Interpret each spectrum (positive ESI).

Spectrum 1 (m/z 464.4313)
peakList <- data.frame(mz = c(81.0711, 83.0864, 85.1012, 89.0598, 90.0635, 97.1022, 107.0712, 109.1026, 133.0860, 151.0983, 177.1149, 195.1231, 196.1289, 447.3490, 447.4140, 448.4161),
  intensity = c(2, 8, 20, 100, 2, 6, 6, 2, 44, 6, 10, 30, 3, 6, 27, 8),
  ann = c(NA, "C6H11+", "C6H13+", NA, NA, "C7H13+", "C4H11O3+", NA, NA, NA, NA, "C8H19O5+", NA, NA, NA, NA))
Annotation: [M+NH4]+ of C26H54O5; a weak lead is 2-[2-[2-(2-octadecoxyethoxy)ethoxy]ethoxy]ethanol, CCCCCCCCCCCCCCCCCCOCCOCCOCCOCCO or something close to it. Eluted at 376 s.
Ranked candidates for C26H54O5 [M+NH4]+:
  67% 2-[2-[2-(2-octadecoxyethoxy)ethoxy]ethoxy]ethanol, CCCCCCCCCCCCCCCCCCOCCOCCOCCOCCO
  33% something else

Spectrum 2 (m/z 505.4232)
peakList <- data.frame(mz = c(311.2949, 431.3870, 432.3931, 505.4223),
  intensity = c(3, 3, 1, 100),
  ann = c("C20H39O2+", NA, NA, "C30H58NaO4+ (precursor)"))
Annotation: Ion C30H58NaO4+, likely [M+Na]+ of C30H58O4; structure open. This ion alone may not settle the call. Eluted at 380 s.

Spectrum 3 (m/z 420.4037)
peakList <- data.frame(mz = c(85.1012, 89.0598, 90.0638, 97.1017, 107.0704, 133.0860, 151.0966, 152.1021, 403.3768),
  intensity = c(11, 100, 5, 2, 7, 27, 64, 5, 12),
  ann = c("C6H13+", NA, NA, NA, "C4H11O3+", NA, "C6H15O4+", NA, "C24H51O4+ loss of NH3"))
Annotation: [M+NH4]+ of C24H50O4; a weak lead is 2-[2-(2-octadecoxyethoxy)ethoxy]ethanol, CCCCCCCCCCCCCCCCCCOCCOCCOCCO or something close to it. A better scan would help confirm this. Eluted at 377 s.
Ranked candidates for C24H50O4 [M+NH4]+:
  37% 2-[2-(2-octadecoxyethoxy)ethoxy]ethanol, CCCCCCCCCCCCCCCCCCOCCOCCOCCO
  63% something else

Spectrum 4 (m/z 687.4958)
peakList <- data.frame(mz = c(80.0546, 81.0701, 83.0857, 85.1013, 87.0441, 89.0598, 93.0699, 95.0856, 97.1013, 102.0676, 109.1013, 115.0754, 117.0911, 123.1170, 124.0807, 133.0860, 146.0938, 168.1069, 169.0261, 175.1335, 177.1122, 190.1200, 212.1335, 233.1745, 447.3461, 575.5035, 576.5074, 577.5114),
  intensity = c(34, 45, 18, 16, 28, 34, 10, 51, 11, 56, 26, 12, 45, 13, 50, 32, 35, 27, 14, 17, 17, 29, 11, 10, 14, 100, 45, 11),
  ann = c(NA, "C6H9+", "C6H11+", "C6H13+", "C4H7O2+", NA, "C7H9+", "C7H11+", "C7H13+", NA, "C8H13+", "C6H11O2+", "C6H13O2+", "C9H15+", NA, NA, NA, NA, "C4H10O5P+", "C9H19O3+", NA, NA, NA, "C12H25O4+", "C28H47O4+", "C37H67O4+", NA, NA))
Annotation: Ion C38H72O8P+, likely [M+H]+ of C38H71O8P; structure open. A better scan would help confirm this. Eluted at 374 s.
Ranked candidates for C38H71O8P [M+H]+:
  15% CCCCCC=CCC=CCCCCCCCC(=O)OC(COC(=O)CCCCCCCCCCCCCCC)COP(=O)(O)OC
  3% CCCCCCCC=CCCCCCCCC(=O)OCC(COP(=O)(O)OC)OC(=O)CCCCCCCC=CCCCCCCC
  82% something else

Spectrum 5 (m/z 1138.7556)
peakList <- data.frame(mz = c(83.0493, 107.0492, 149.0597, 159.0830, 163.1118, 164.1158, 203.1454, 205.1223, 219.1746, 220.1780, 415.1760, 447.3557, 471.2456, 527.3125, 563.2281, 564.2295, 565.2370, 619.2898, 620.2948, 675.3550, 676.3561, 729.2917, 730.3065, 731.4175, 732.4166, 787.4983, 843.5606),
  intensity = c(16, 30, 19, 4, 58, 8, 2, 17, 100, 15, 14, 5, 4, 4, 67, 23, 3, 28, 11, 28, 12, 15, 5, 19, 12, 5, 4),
  ann = c("C5H7O+", "C7H7O+", "C9H9O2+", NA, "C11H15O+", NA, NA, "C13H17O2+", "C15H23O+", NA, "C23H27O7+", NA, "C20H39O12+", NA, NA, NA, NA, NA, NA, "C40H51O9+", NA, "C41H45O12+", NA, "C44H59O9+", NA, NA, NA))
Annotation: Tentative composition C69H104NO12+. Eluted at 378 s.
Ranked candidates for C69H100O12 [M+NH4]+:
  11% CC(C)(C)c1cc(CCC(=O)OC(OC(=O)CCc2cc(C(C)(C)C)c(O)c(C(C)(C)C)c2)(OC(=O)CCc2cc(C(C)(C)C)c(O)c(C(C)(C)C)c2)OC(=O)CCc2cc(C(C)(C)C)c(O)c(C(C)(C)C)c2)cc(C(C)(C)C)c1O
  9% CC(C)(C)c1cc(CCC(=O)OCC(COC(=O)CCc2cc(C(C)(C)C)c(O)c(C(C)(C)C)c2)(COC(=O)CCc2cc(C(C)(C)C)c(O)c(C(C)(C)C)c2)COC(=O)CCc2cc(C(C)(C)C)c(O)c(C(C)(C)C)c2)ccc1O
  80% something else

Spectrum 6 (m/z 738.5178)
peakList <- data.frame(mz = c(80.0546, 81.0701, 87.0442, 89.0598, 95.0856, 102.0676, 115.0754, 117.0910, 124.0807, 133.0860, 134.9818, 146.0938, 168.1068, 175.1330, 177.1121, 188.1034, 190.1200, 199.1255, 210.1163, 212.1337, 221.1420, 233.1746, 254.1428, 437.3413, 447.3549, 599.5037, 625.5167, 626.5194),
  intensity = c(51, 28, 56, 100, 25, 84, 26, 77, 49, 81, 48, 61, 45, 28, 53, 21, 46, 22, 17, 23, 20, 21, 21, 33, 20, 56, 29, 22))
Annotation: By mass alone: 95.0856 C7H11+, 89.0598 C4H9O2+, 87.0442 C4H7O2+, 81.0701 C6H9+. Eluted at 378 s.

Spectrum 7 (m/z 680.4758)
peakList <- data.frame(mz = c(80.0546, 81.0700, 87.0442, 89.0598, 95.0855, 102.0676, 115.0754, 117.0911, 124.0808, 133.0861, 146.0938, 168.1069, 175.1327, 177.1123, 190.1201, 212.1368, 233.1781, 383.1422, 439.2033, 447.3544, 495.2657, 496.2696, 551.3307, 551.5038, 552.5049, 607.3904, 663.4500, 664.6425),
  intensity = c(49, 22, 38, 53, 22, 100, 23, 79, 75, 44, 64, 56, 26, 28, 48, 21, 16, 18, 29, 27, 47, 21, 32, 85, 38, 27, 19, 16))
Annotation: Tentative composition C42H67NO4P+. This ion alone may not settle the call. Eluted at 374 s.

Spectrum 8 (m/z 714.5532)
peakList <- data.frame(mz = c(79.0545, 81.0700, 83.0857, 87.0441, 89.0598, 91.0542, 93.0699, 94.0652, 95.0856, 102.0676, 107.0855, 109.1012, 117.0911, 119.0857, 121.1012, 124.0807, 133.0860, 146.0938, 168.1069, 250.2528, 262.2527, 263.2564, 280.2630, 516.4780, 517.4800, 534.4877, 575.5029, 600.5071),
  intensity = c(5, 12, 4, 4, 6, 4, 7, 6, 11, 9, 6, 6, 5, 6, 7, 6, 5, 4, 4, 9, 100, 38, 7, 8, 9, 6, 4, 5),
  ann = c("C6H7+", "C6H9+", "C6H11+", "C4H7O2+", NA, "C7H7+", "C7H9+", "C6H8N+", "C7H11+", NA, "C8H11+", "C8H13+", "C6H13O2+", "C9H11+", "C9H13+", NA, NA, NA, NA, "C17H32N+", "C18H32N+", NA, "C18H34NO+", "C34H62NO2+", NA, "C34H64NO3+", NA, NA))
Annotation: A weak lead: HexCer 34:2;O3, C40H75NO9, [M+H]+. Eluted at 380 s.

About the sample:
Species: Zea mays
MS platform: Q-Exactive
Study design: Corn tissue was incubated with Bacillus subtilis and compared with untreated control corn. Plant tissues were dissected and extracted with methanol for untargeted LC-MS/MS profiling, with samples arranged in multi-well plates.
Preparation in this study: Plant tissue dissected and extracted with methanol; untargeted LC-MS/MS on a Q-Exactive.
Treatment: untreated control
Material: corn plant tissue
Extract: methanol
Study: Corn-Bacillus Interaction V
